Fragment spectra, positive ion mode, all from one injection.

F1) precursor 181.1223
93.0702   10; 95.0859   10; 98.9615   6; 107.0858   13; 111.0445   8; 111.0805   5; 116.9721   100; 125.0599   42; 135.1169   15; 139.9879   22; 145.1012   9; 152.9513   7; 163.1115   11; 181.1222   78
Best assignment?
Small ions: 135.1169 C10H15+, 125.0599 C7H9O2+, 111.0805 C7H11O+, 111.0445 C6H7O2+, 107.0858 C8H11+, 95.0859 C7H11+, 93.0702 C7H9+. tR 366 s.

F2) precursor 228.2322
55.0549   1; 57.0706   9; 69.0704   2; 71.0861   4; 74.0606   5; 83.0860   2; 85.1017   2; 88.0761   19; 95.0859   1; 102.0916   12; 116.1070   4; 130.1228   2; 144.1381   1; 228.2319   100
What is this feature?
Small ions: 144.1381 C8H18NO+, 130.1228 C7H16NO+, 116.1070 C6H14NO+, 102.0916 C5H12NO+, 88.0761 C4H10NO+, 85.1017 C6H13+, 83.0860 C6H11+, 74.0606 C3H8NO+, 71.0861 C5H11+, 69.0704 C5H9+. tR 377 s.

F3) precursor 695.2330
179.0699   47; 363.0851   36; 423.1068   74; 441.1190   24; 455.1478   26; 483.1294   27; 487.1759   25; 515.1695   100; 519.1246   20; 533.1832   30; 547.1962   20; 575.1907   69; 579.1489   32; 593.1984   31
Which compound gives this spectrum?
No confident match or formula. tR 379 s.

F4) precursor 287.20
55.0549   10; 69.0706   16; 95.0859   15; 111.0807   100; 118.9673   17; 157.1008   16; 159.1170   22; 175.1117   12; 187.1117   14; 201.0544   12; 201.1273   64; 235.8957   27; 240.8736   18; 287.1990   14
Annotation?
Small ions: 159.1170 C12H15+, 111.0807 C7H11O+, 95.0859 C7H11+. tR 360 s.

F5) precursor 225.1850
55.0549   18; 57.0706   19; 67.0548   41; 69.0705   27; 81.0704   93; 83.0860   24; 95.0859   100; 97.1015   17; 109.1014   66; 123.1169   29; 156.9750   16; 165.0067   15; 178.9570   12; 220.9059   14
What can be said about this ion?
Small ions: 123.1169 C9H15+, 109.1014 C8H13+, 97.1015 C7H13+, 95.0859 C7H11+, 83.0860 C6H11+, 81.0704 C6H9+, 69.0705 C5H9+. tR 374 s.

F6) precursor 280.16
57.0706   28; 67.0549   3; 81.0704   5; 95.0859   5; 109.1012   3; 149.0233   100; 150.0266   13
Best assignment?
Not annotated. tR 362 s.

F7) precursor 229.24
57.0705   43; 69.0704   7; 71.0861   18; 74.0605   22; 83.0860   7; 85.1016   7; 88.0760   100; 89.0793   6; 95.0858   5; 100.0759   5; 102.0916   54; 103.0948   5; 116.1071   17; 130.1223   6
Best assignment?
No annotation. tR 378 s.

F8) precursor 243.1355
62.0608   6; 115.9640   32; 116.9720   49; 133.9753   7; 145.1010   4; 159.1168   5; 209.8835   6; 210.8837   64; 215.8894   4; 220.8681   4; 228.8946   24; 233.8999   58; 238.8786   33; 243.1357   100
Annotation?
Small ions: 159.1168 C12H15+, 145.1010 C11H13+. tR 367 s.

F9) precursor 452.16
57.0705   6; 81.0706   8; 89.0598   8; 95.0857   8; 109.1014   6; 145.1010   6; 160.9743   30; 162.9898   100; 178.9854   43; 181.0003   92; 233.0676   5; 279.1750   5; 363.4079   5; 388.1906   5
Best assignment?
Small ions: 145.1010 C11H13+, 109.1014 C8H13+, 95.0857 C7H11+, 89.0598 C4H9O2+. tR 378 s.

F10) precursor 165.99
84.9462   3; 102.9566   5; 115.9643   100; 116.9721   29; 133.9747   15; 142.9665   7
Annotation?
Reads as inorganic or metal-containing ion. tR 364 s.

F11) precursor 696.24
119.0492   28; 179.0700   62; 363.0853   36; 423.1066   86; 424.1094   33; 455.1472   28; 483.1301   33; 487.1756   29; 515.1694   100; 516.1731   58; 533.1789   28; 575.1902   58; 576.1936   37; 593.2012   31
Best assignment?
Unknown. tR 379 s.

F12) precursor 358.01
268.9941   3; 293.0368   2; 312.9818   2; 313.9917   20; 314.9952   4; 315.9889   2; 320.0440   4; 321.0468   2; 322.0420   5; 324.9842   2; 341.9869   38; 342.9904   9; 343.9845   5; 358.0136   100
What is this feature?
Reads as inorganic or metal-containing ion. A better scan would help confirm this. tR 380 s.

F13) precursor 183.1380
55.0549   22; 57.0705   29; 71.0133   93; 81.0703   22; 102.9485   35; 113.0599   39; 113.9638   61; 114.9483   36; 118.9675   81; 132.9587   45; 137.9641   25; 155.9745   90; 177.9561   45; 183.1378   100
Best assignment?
Small ions: 113.0599 C6H9O2+, 81.0703 C6H9+, 71.0133 C3H3O2+. tR 376 s.

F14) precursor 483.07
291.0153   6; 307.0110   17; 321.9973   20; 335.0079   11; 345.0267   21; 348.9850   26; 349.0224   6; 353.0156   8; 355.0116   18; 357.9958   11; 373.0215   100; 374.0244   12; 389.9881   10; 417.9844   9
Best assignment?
Likely iron adduct ion: FeC18H23N2O10+. tR 370 s.

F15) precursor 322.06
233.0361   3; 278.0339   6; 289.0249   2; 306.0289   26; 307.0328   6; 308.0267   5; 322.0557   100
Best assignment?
Not annotated. tR 371 s.

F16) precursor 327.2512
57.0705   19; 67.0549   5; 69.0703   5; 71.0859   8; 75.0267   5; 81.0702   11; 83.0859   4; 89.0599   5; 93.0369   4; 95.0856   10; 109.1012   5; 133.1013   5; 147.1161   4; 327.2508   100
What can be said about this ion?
Small ions: 109.1012 C8H13+, 95.0856 C7H11+, 89.0599 C4H9O2+, 83.0859 C6H11+, 81.0702 C6H9+, 71.0859 C5H11+, 69.0703 C5H9+. tR 379 s.

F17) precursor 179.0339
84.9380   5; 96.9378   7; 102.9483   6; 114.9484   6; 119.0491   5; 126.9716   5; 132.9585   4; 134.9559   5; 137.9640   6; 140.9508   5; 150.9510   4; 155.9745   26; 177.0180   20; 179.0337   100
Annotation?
Not annotated. tR 377 s.

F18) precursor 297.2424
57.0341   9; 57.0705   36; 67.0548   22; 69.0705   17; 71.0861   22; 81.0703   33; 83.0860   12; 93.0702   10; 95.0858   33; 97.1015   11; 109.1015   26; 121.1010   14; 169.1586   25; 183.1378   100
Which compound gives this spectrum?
Small ions: 169.1586 C11H21O+, 121.1010 C9H13+, 109.1015 C8H13+, 97.1015 C7H13+, 95.0858 C7H11+, 93.0702 C7H9+, 83.0860 C6H11+, 81.0703 C6H9+, 71.0861 C5H11+, 67.0548 C5H7+. tR 376 s.

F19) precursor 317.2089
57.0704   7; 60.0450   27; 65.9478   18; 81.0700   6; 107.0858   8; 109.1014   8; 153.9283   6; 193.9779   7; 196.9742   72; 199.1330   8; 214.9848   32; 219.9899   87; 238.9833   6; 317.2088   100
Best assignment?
Small ions: 109.1014 C8H13+, 107.0858 C8H11+, 81.0700 C6H9+, 60.0450 C2H6NO+, 57.0704 C4H9+. tR 362 s.

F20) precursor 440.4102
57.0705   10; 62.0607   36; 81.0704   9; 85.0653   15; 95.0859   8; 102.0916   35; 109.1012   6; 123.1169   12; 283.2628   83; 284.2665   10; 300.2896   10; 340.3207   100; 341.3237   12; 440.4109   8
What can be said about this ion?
Small ions: 123.1169 C9H15+, 109.1012 C8H13+, 102.0916 C5H12NO+, 95.0859 C7H11+, 85.0653 C5H9O+, 81.0704 C6H9+. tR 373 s.

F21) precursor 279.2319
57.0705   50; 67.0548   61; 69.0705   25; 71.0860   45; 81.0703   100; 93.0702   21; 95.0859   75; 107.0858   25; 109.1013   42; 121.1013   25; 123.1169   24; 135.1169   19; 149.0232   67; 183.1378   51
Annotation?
Small ions: 135.1169 C10H15+, 123.1169 C9H15+, 121.1013 C9H13+, 109.1013 C8H13+, 107.0858 C8H11+, 95.0859 C7H11+, 93.0702 C7H9+, 81.0703 C6H9+, 71.0860 C5H11+, 67.0548 C5H7+. tR 377 s.

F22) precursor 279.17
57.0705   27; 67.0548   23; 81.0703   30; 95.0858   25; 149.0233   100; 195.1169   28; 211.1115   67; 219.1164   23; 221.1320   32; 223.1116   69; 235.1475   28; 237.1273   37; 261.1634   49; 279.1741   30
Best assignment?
Small ions: 149.0233 C8H5O3+, 95.0858 C7H11+, 81.0703 C6H9+, 67.0548 C5H7+. tR 364 s.

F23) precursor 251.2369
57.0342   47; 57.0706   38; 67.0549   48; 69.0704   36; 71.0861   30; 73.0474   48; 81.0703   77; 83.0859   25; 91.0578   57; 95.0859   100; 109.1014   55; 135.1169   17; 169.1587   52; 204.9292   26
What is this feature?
Small ions: 169.1587 C11H21O+, 135.1169 C10H15+, 109.1014 C8H13+, 95.0859 C7H11+, 83.0859 C6H11+, 81.0703 C6H9+, 71.0861 C5H11+, 69.0704 C5H9+. tR 377 s.

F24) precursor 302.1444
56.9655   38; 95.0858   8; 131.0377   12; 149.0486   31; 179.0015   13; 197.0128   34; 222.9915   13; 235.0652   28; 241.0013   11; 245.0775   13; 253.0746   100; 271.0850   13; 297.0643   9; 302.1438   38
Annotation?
Tentative composition C16H22NaO4+. What was isolated is the M+1 isotope of that ion. tR 362 s.

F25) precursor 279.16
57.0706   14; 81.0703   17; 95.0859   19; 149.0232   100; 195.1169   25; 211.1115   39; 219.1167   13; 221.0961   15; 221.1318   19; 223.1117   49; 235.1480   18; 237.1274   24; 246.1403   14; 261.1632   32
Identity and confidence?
Small ions: 149.0232 C8H5O3+, 95.0859 C7H11+, 81.0703 C6H9+. tR 365 s.

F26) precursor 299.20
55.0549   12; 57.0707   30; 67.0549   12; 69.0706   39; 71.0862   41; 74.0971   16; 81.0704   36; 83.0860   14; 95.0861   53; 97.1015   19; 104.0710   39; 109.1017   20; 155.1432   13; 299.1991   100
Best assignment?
Small ions: 155.1432 C10H19O+, 109.1017 C8H13+, 97.1015 C7H13+, 95.0861 C7H11+, 83.0860 C6H11+, 81.0704 C6H9+. tR 366 s.

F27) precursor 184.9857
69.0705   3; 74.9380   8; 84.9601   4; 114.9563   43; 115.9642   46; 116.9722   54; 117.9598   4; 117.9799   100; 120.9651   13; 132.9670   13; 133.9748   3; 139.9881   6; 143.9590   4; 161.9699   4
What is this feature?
Reads as inorganic or metal-containing ion. tR 373 s.

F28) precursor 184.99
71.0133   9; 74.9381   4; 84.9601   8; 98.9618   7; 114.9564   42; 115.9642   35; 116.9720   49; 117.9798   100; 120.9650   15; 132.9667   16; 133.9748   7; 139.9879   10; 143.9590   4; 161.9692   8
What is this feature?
Reads as inorganic or metal-containing ion. tR 377 s.

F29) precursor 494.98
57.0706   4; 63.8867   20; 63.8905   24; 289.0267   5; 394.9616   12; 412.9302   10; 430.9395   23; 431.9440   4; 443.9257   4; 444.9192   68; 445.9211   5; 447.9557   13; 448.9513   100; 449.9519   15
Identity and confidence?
Reads as inorganic or metal-containing ion. tR 381 s.

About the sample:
Organism or sample type: Euphorbiaceae
Mass spectrometer: Q-Exactive Plus
Preparation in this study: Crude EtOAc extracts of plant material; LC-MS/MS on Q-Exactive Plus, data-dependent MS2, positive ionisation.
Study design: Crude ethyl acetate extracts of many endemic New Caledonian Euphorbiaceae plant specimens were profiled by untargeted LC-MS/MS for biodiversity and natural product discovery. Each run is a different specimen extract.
Setting: New Caledonia
Method: Q-Exactive Plus, ddMS2, positive mode
Extract: ethyl acetate
Material: plant crude extract
Title: New Caledonian Euphorbiaceae part2
Accession: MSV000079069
